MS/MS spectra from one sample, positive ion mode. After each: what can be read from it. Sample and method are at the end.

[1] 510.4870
VERY STRONG (>70%):
85.0283 [C4H5O2+]
STRONG (30-70%):
179.0699
MEDIUM (10-30%):
60.0808 69.0698 [C5H9+] 83.0853 [C6H11+] 109.1010 [C8H13+]
WEAK (<10%):
55.0180 [C3H3O+] 57.0700 [C4H9+] 71.0855 [C5H11+] 81.0698 [C6H9+] 95.0853 [C7H11+] 97.1011 [C7H13+] 111.1167 [C8H15+] 123.1165 142.0261 475.4499 [C32H59O2+ loss of H2O + NH3] 493.4602 [C32H61O3+ loss of NH3]
-> The ion is C32H64NO3+. A better scan would help confirm this. Confidence 0.90. The spectrum may be mixed. Eluted at 443 s. Collision energy 32.

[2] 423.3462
VERY STRONG (>70%):
135.0801 [C9H11O+]
MEDIUM (10-30%):
69.0698 [C5H9+] 107.0854 [C8H11+]
WEAK (<10%):
57.0700 [C4H9+] 83.0854 [C6H11+] 95.0854 [C7H11+] 97.1011 [C7H13+] 109.1010 [C8H13+] 123.1167 352.2787
-> Ion formula probably C26H47O4+. Confidence 0.69. Eluted at 447 s. Collision energy 32.

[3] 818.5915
VERY STRONG (>70%):
184.0728 [C5H15NO4P+]
MEDIUM (10-30%):
86.0963 [C5H12N+] 124.9995 [C2H6O4P+] 818.5909 [C44H85NO10P+ precursor]
WEAK (<10%):
60.0808 [C3H10N+] 800.5805 [C44H83NO9P+ loss of H2O]
-> Tentatively the lipid PC 36:2;O2 (C44H84NO10P, [M+H]+). Confidence 0.68. Eluted at 444 s. Collision energy 32.

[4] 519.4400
VERY STRONG (>70%):
109.1010 [C8H13+]
STRONG (30-70%):
85.0647 [C5H9O+] 109.0646 [C7H9O+] 121.1009 127.1114 [C8H15O+] 147.1165 [C11H15+] 187.1477 [C14H19+] 263.2005 [C17H27O2+]
MEDIUM (10-30%):
69.0698 [C5H9+] 93.0698 [C7H9+] 95.0854 [C7H11+] 119.0853 [C9H11+] 123.0801 137.0957 [C9H13O+] 161.1321 [C12H17+] 179.1428 [C12H19O+] 205.1584 [C14H21O+] 245.1898 [C17H25O+]
-> Ion formula probably C33H59O4+. Confidence 0.53. Eluted at 446 s. Collision energy 32.

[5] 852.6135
VERY STRONG (>70%):
184.0728 [C5H15NO4P+]
STRONG (30-70%):
852.6141 [C48H87NO9P+ precursor]
MEDIUM (10-30%):
86.0962 [C5H12N+] 124.9995 [C2H6O4P+]
WEAK (<10%):
60.0808 [C3H10N+]
-> Likely the lipid PC 40:5;O (C48H86NO9P, [M+H]+). Confidence 0.74. Eluted at 440 s. Collision energy 32.

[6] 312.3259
VERY STRONG (>70%):
312.3256 [C20H42NO+ precursor]
MEDIUM (10-30%):
74.0963 [C4H12N+]
WEAK (<10%):
57.0699 [C4H9+] 71.0854 [C5H11+] 78.0779 81.0697 [C6H9+] 85.1009 [C6H13+] 213.8841
-> Tentatively N,N-diethylhexadecanamide, CCCCCCCCCCCCCCCC(=O)N(CC)CC or a related isomer (C20H41NO, [M+H]+). Class: Fatty Acyls. Confidence 0.69. Eluted at 446 s. Collision energy 32.
Ranked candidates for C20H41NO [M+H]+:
N,N-diethylhexadecanamide, CCCCCCCCCCCCCCCC(=O)N(CC)CC 0.69
not listed 0.31

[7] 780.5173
VERY STRONG (>70%):
184.0728 [C5H15NO4P+]
MEDIUM (10-30%):
86.0963 [C5H12N+] 124.9995 [C2H6O4P+] 621.4880
WEAK (<10%):
639.4929
-> The ion is C43H75NO9P+. Class: Glycerophospholipids. A better scan would help confirm this. Confidence 0.93. Eluted at 445 s. Collision energy 32.

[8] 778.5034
VERY STRONG (>70%):
637.4830 [C41H65O5+]
STRONG (30-70%):
184.0729 [C5H15NO4P+] 778.5054 [C43H73NO9P+ precursor]
MEDIUM (10-30%):
67.0542 [C5H7+] 79.0541 [C6H7+] 81.0698 [C6H9+] 86.0963 [C5H12N+] 91.0542 [C7H7+] 95.0854 [C7H11+] 117.0695 [C9H9+]
WEAK (<10%):
57.0700 [C4H9+] 71.0854 [C5H11+] 93.0697 [C7H9+] 105.0696 [C8H9+] 109.0647 [C7H9O+] 131.0852 [C10H11+] 143.0853 [C11H11+] 638.4853
-> Ion formula probably C43H73NO9P+. Class: Glycerophospholipids. A better scan would help confirm this. Confidence 0.90. Eluted at 446 s. Collision energy 32.

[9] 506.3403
VERY STRONG (>70%):
377.1868 [C21H30O4P+] 489.3117 [C29H46O4P+ loss of NH3]
STRONG (30-70%):
265.0622 [C13H14O4P+] 321.1250 [C17H22O4P+] 433.2493 [C25H38O4P+ loss of C4H11N]
MEDIUM (10-30%):
57.0700 [C4H9+]
WEAK (<10%):
69.0696 [C5H9+] 83.0854 [C6H11+] 95.0853 [C7H11+] 109.1010 [C8H13+] 300.9946 490.3173
-> Tentatively bis(2,4-ditert-butylphenyl) methyl phosphate, COP(=O)(Oc1ccc(C(C)(C)C)cc1C(C)(C)C)Oc1ccc(C(C)(C)C)cc1C(C)(C)C (C29H45O4P, [M+NH4]+). Confidence 0.61. Eluted at 441 s. Collision energy 32.
Ranked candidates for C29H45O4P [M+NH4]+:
bis(2,4-ditert-butylphenyl) methyl phosphate, COP(=O)(Oc1ccc(C(C)(C)C)cc1C(C)(C)C)Oc1ccc(C(C)(C)C)cc1C(C)(C)C 0.61
not listed 0.39

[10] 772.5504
VERY STRONG (>70%):
184.0729 [C5H15NO4P+]
STRONG (30-70%):
772.5495 [C42H79NO9P+ precursor]
MEDIUM (10-30%):
86.0963 [C5H12N+] 124.9996 [C2H6O4P+]
WEAK (<10%):
60.0808 [C3H10N+]
-> Likely the lipid PC 34:3;O (C42H78NO9P, [M+H]+). Confidence 0.87. Eluted at 446 s. Collision energy 32.

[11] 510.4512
VERY STRONG (>70%):
85.0283 [C4H5O2+] 510.4505 [C31H60NO4+ precursor]
MEDIUM (10-30%):
60.0808 [C3H10N+] 179.0699 [C10H11O3+]
WEAK (<10%):
55.0180 [C3H3O+] 57.0700 [C4H9+] 69.0698 [C5H9+] 81.0699 [C6H9+] 83.0854 [C6H11+] 95.0855 [C7H11+] 97.1011 [C7H13+] 109.1011 [C8H13+] 123.1164 142.0264 475.4509 493.4602
-> Ion formula probably C31H60NO4+. Class: Fatty Acyls. Confidence 0.89. The spectrum may be mixed. Eluted at 443 s. Collision energy 32.

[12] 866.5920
VERY STRONG (>70%):
184.0728 [C5H15NO4P+]
MEDIUM (10-30%):
86.0963 [C5H12N+] 124.9995 [C2H6O4P+] 866.5917 [C48H85NO10P+ precursor]
WEAK (<10%):
60.0808 [C3H10N+] 385.2730 848.5806 [C48H83NO9P+ loss of H2O]
-> Tentatively the lipid PC 40:6;O2 (C48H84NO10P, [M+H]+). Confidence 0.69. Eluted at 448 s. Collision energy 32.

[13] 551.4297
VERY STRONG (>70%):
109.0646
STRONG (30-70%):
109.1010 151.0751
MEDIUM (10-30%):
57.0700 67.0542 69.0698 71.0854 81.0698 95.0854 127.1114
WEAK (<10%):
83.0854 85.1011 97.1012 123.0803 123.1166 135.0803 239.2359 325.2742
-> Ranked ion formulas (unconfirmed): C33H59O6+, score 0.81. Assuming C33H59O6+: fragment formulas: 325.2742 C20H37O3+, 239.2359 C16H31O+, 151.0751 C9H11O2+, 135.0803 C9H11O+, 127.1114 C8H15O+, 109.1010 C8H13+, 109.0646 C7H9O+, 97.1012 C7H13+, 95.0854 C7H11+, 85.1011 C6H13+, 83.0854 C6H11+, 81.0698 C6H9+, 71.0854 C5H11+, 69.0698 C5H9+, 67.0542 C5H7+, 57.0700 C4H9+. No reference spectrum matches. Eluted at 447 s. Collision energy 32.

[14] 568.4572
VERY STRONG (>70%):
109.0646 [C7H9O+] 151.0751 [C9H11O2+]
STRONG (30-70%):
109.1010 [C8H13+] 295.1536 [C16H23O5+]
MEDIUM (10-30%):
57.0699 [C4H9+] 67.0543 [C5H7+] 69.0697 [C5H9+] 71.0854 [C5H11+] 81.0697 [C6H9+] 83.0855 [C6H11+] 95.0855 [C7H11+] 123.0799 127.1117 [C8H15O+] 135.0802 [C9H11O+] 239.2367 [C16H31O+] 515.4846 533.4930 551.3898
-> Ion formula probably C33H62NO6+. Eluted at 447 s. Collision energy 32.

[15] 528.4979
VERY STRONG (>70%):
109.1010 [C8H13+]
STRONG (30-70%):
57.0699 [C4H9+] 69.0698 [C5H9+] 71.0854 [C5H11+] 81.0698 [C6H9+] 83.0854 [C6H11+] 95.0854 [C7H11+] 97.1010 [C7H13+] 101.0596 [C5H9O2+] 123.1165 151.1480 [C11H19+]
MEDIUM (10-30%):
55.0544 [C4H7+] 67.0543 [C5H7+] 85.1010 [C6H13+] 111.1165 [C8H15+] 125.1323 [C9H17+] 137.1321 [C10H17+] 212.9449
-> Ion formula probably C32H66NO4+. Another ion of the same compound would help confirm this. Confidence 0.67. Eluted at 443 s. Collision energy 32.

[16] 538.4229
VERY STRONG (>70%):
104.1067 [C5H14NO+] 538.4216 [C28H61NO6P+ precursor]
MEDIUM (10-30%):
86.0962 [C5H12N+] 124.9995 [C2H6O4P+] 184.0728 [C5H15NO4P+]
WEAK (<10%):
60.0808 [C3H10N+]
-> C28H61NO6P+; most likely C28H60NO6P as [M+H]+. No structure assigned. Class: Glycerophospholipids. Confidence 0.88. Eluted at 441 s. Collision energy 32.

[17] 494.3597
VERY STRONG (>70%):
494.3605 [C25H53NO6P+ precursor]
STRONG (30-70%):
322.3464 [C22H44N+]
MEDIUM (10-30%):
69.0698 [C5H9+] 340.3567 [C22H46NO+] 476.3484 [C25H51NO5P+ loss of H2O]
WEAK (<10%):
55.0544 [C4H7+] 57.0700 [C4H9+] 81.0697 [C6H9+] 83.0854 [C6H11+] 84.0806 [C5H10N+] 95.0854 [C7H11+] 97.1009 [C7H13+] 109.1011 [C8H13+] 152.0526 180.0471 206.0628 420.3235 [C22H47NO4P+ loss of C3H6O2] 476.4550
-> C25H53NO6P+; most likely C25H52NO6P as [M+H]+. No structure assigned. Class: Glycerophospholipids. Confidence 0.83. Eluted at 445 s. Collision energy 32.

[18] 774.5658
VERY STRONG (>70%):
184.0728 [C5H15NO4P+]
MEDIUM (10-30%):
86.0963 [C5H12N+] 124.9995 [C2H6O4P+] 756.5544 [C42H79NO8P+ loss of H2O]
WEAK (<10%):
60.0808 [C3H10N+]
-> C42H81NO9P+; most likely C42H80NO9P as [M+H]+. No structure assigned. Class: Glycerophospholipids. Confidence 0.86. Eluted at 441 s. Collision energy 32.

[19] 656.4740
VERY STRONG (>70%):
123.1166
MEDIUM (10-30%):
57.0700 [C4H9+] 67.0542 [C5H7+] 69.0698 [C5H9+] 81.0697 [C6H9+] 83.0491 [C5H7O+] 95.0490 [C6H7O+] 95.0854 [C7H11+] 107.0854 [C8H11+] 109.0646 [C7H9O+] 109.1009 [C8H13+] 121.1007 123.0803 589.4456
WEAK (<10%):
93.0698 [C7H9+] 108.0568 111.0437 [C6H7O2+] 163.1114 [C11H15O+]
-> C36H66NO9+; most likely C36H62O9 as [M+NH4]+. No structure assigned. Confidence 0.70. Eluted at 448 s. Collision energy 32.

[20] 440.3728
VERY STRONG (>70%):
135.0801 [C9H11O+]
WEAK (<10%):
107.0853 [C8H11+] 423.4215
-> Ion formula probably C26H50NO4+. Confidence 0.59. Eluted at 446 s. Collision energy 32.

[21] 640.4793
VERY STRONG (>70%):
123.1165
STRONG (30-70%):
81.0698 [C6H9+] 109.0646 [C7H9O+]
MEDIUM (10-30%):
67.0542 [C5H7+] 79.0542 [C6H7+] 91.0541 [C7H7+] 93.0698 [C7H9+] 95.0490 [C6H7O+] 95.0854 [C7H11+] 105.0697 [C8H9+] 107.0853 [C8H11+] 109.1009 [C8H13+] 111.0441 [C6H7O2+] 121.1010 123.0802
WEAK (<10%):
57.0700 [C4H9+] 69.0697 [C5H9+] 163.1116 [C11H15O+]
-> C36H66NO8+; most likely C36H62O8 as [M+NH4]+. No structure assigned. Confidence 0.84. Eluted at 444 s. Collision energy 32.

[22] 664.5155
VERY STRONG (>70%):
293.2107 [C18H29O3+] 629.4736 [C39H65O6+ loss of H2O + NH3]
STRONG (30-70%):
81.0697 [C6H9+] 337.2732 [C21H37O3+] 367.2473 [C21H35O5+]
MEDIUM (10-30%):
55.0543 [C4H7+] 67.0541 [C5H7+] 69.0698 [C5H9+] 71.0854 [C5H11+] 79.0540 [C6H7+] 83.0854 [C6H11+] 95.0853 [C7H11+] 107.0853 [C8H11+] 109.1011 [C8H13+] 121.1008 123.1163
WEAK (<10%):
93.0696 [C7H9+] 99.0804 [C6H11O+]
-> Ion formula probably C39H70NO7+. Eluted at 446 s. Collision energy 32.

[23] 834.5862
VERY STRONG (>70%):
184.0729 [C5H15NO4P+]
MEDIUM (10-30%):
86.0963 [C5H12N+] 124.9995 [C2H6O4P+] 834.5870 [C44H85NO11P+ precursor]
WEAK (<10%):
335.2579 [C21H35O3+] 385.2731
-> Tentatively the lipid PC 36:2;O3 (C44H84NO11P, [M+H]+). Confidence 0.51. Eluted at 443 s. Collision energy 32.

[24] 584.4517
VERY STRONG (>70%):
109.1010 [C8H13+]
STRONG (30-70%):
127.1115 [C8H15O+]
MEDIUM (10-30%):
57.0700 [C4H9+] 67.0542 [C5H7+] 69.0698 [C5H9+] 85.0647 [C5H9O+] 95.0854 [C7H11+] 151.0751 [C9H11O2+]
WEAK (<10%):
55.0542 [C4H7+] 71.0854 [C5H11+] 81.0699 [C6H9+] 83.0854 [C6H11+] 85.1010 [C6H13+] 97.0648 [C6H9O+] 97.1011 [C7H13+] 123.1166 167.0699 [C9H11O3+] 185.0801 [C9H13O4+]
-> Ion formula probably C33H62NO7+. Confidence 0.53. Eluted at 442 s. Collision energy 32.

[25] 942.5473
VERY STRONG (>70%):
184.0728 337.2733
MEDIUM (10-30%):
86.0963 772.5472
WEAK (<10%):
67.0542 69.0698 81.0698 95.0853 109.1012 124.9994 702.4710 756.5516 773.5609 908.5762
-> Fragments with one fitting formula: 95.0853 C7H11+, 86.0963 C5H12N+, 81.0698 C6H9+, 69.0698 C5H9+, 67.0542 C5H7+. Formula: undetermined. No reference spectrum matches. Eluted at 439 s. Collision energy 32.

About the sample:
Organism or sample type: Mus musculus
Acquired on: Thermo Q Exactive HF hybrid Orbitrap
Medium: standard chow diet
Material: liver
Title: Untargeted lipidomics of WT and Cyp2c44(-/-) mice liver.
